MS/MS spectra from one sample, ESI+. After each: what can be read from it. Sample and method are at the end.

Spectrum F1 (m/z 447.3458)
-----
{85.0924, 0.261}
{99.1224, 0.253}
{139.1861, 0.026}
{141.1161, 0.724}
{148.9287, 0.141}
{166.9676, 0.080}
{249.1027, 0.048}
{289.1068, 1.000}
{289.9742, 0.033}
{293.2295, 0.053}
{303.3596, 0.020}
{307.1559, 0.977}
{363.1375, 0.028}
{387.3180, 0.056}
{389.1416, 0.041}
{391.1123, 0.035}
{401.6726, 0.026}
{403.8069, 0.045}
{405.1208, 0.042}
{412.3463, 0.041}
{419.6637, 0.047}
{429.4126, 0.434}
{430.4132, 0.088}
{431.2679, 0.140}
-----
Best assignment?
Tentative composition C28H47O4+. Much of the strong signal is not assigned to this ion. tR 42.9 min.

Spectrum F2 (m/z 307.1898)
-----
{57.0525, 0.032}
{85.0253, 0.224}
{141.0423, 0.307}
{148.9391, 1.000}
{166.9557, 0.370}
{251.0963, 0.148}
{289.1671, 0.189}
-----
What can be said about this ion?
Tentative composition C18H27O4+. This scan alone may not settle the call. Much of the strong signal is not assigned to this ion. tR 45.3 min.

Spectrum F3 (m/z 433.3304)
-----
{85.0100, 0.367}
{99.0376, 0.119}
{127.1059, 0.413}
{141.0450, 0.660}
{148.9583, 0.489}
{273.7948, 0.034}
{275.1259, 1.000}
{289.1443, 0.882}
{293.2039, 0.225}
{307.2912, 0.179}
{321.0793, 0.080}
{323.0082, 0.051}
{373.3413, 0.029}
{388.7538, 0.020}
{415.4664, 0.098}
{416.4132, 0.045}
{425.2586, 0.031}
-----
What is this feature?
Tentative composition C27H45O4+. This scan alone may not settle the call. Much of the strong signal is not assigned to this ion. tR 45.0 min.

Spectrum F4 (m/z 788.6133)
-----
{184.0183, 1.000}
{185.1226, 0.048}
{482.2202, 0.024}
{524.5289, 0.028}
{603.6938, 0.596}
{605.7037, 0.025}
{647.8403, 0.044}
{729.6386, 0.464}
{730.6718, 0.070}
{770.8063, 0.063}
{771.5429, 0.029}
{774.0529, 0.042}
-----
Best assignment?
Tentative composition C44H87NO8P+. Much of the strong signal is not assigned to this ion. tR 44.1 min.

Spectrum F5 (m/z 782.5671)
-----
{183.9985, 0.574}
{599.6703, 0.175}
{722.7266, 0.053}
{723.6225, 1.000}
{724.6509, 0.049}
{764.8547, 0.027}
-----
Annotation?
Tentative composition C44H81NO8P+. Much of the strong signal is not assigned to this ion. tR 44.0 min.

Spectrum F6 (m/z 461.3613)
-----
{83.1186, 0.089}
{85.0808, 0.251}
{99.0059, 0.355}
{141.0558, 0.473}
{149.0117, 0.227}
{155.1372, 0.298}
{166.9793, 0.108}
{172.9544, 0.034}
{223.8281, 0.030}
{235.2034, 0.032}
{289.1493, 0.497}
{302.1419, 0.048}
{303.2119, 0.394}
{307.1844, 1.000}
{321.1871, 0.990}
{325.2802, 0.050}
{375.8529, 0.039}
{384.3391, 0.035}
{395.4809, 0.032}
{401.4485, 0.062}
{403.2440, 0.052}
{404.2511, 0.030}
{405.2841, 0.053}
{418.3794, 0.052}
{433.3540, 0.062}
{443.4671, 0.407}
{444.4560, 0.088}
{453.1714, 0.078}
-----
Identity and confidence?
Tentative composition C29H49O4+. This scan alone may not settle the call. Much of the strong signal is not assigned to this ion. tR 46.7 min.

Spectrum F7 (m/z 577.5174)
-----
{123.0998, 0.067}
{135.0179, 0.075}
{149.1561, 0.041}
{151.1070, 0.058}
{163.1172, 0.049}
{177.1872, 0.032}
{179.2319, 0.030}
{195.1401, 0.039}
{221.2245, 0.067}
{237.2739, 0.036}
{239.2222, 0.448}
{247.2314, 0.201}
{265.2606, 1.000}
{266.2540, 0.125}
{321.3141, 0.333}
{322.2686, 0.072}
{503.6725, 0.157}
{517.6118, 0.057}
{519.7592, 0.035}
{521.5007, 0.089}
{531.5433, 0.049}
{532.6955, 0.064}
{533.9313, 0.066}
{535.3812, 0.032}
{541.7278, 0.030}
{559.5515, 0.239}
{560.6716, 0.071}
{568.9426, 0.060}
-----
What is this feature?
Composition C37H69O4+; not identified further. This scan alone may not settle the call. Much of the strong signal is not assigned to this ion. tR 48.7 min.

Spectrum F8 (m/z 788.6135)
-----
{184.0277, 1.000} [C8H9O3P+•]
{185.0444, 0.056} [C8H9O5+]
{603.6863, 0.451}
{645.8132, 0.021}
{647.6929, 0.029}
{690.5997, 0.025}
{729.6552, 0.482}
{730.6654, 0.050}
{770.8544, 0.075}
{771.8624, 0.037}
-----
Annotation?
Tentative composition C44H87NO8P+. Estimated probability 0.59. tR 47.5 min.

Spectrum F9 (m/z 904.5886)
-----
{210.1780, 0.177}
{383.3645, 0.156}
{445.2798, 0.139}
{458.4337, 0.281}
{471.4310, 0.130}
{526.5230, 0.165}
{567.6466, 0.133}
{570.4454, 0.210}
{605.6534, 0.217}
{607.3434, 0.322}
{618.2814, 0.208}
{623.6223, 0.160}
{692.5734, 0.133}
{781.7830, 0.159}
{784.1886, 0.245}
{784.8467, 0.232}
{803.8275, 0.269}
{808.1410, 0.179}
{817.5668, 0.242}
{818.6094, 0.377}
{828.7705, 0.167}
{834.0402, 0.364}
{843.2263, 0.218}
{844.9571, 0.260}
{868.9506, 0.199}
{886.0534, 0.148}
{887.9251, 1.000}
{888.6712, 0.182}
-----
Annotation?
Tentative composition C47H87NO13P+. Much of the strong signal is not assigned to this ion. tR 49.2 min.

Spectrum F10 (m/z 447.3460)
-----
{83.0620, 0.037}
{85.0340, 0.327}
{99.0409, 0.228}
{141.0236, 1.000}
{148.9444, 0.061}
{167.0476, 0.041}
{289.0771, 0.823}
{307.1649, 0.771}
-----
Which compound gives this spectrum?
Tentative composition C28H47O4+. This scan alone may not settle the call. Much of the strong signal is not assigned to this ion. tR 45.0 min.

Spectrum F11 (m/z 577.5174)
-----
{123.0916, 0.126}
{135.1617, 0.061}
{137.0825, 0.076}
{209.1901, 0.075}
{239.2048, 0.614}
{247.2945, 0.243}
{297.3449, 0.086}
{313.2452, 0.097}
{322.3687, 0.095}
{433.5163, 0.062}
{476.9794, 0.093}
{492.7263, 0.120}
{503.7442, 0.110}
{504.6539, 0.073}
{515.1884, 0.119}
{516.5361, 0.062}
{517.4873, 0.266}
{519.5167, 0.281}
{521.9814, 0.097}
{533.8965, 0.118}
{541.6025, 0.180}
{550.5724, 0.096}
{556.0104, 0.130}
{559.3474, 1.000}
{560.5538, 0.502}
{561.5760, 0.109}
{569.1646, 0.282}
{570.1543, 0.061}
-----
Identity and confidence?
Composition C37H69O4+; not identified further. This scan alone may not settle the call. Much of the strong signal is not assigned to this ion. tR 47.8 min.

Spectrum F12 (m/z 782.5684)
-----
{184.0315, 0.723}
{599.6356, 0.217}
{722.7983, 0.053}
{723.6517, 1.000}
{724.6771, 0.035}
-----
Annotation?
Tentative composition C44H81NO8P+. Much of the strong signal is not assigned to this ion. tR 46.0 min.

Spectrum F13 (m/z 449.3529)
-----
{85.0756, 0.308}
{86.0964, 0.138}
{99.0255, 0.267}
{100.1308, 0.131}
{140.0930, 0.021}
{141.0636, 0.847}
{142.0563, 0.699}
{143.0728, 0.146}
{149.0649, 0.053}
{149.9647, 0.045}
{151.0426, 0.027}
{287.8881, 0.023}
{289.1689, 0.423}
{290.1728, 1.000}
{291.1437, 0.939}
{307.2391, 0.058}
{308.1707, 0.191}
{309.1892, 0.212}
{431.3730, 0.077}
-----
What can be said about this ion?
Low-mass fragments fit 86.0964 C5H12N+, 85.0756 C4H9N2+. tR 46.4 min.

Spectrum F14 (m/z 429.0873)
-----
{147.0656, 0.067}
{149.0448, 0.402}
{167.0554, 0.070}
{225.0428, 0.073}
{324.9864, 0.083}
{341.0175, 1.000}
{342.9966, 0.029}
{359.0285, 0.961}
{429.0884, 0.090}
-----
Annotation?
Likely siloxane background ion. Estimated probability 0.95. tR 50.0 min.

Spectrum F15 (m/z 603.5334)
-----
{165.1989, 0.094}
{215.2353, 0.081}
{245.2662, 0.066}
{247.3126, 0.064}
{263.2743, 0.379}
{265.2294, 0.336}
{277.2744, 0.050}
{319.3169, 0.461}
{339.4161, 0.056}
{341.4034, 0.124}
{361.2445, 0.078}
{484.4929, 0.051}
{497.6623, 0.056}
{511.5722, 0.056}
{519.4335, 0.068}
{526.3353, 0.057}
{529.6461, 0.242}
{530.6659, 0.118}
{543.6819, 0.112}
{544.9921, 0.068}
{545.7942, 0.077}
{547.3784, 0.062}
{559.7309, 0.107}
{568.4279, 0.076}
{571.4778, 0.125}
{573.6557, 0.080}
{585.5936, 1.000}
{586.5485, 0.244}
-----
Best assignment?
Composition C39H71O4+; not identified further. This scan alone may not settle the call. Much of the strong signal is not assigned to this ion. tR 49.5 min.

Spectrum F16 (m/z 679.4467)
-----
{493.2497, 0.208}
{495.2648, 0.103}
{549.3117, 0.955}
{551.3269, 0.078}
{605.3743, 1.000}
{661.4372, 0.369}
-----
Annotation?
Neutral losses: H2O to 661.4372. Ranked ion formulas (unconfirmed): C42H64O5P+ 0.45; C32H63N4O11+ 0.15. tR 49.9 min.

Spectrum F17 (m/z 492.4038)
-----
{271.2238, 0.024}
{291.2526, 0.023}
{356.0280, 0.024}
{395.2504, 0.025}
{405.4149, 0.021}
{430.0879, 0.031}
{433.4619, 0.057}
{435.4344, 0.038}
{437.3682, 0.102}
{440.3969, 0.050}
{447.4011, 0.175}
{448.3888, 1.000} [C29H52O3+•]
{450.3889, 0.041}
{457.4155, 0.037}
{475.4425, 0.281}
{484.1855, 0.023}
-----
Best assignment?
Tentative composition C30H54NO4+. Estimated probability 0.57. tR 47.9 min.

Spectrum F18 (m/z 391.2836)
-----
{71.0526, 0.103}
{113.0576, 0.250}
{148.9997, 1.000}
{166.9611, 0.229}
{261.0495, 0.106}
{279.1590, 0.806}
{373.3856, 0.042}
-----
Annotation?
C24H39O4+; most likely C24H38O4 as [M+H]+. No structure assigned. Much of the strong signal is not assigned to this ion. tR 44.4 min.

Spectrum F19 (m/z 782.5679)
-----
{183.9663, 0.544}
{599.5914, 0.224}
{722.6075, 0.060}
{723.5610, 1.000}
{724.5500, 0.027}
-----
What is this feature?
Tentative composition C44H81NO8P+. tR 48.3 min.

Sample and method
Organism or sample type: Papio anubis
MS platform: LTQ Orbitrap Velos (Thermo Scientific)
Sample: material: fetal cardiac tissue
Title: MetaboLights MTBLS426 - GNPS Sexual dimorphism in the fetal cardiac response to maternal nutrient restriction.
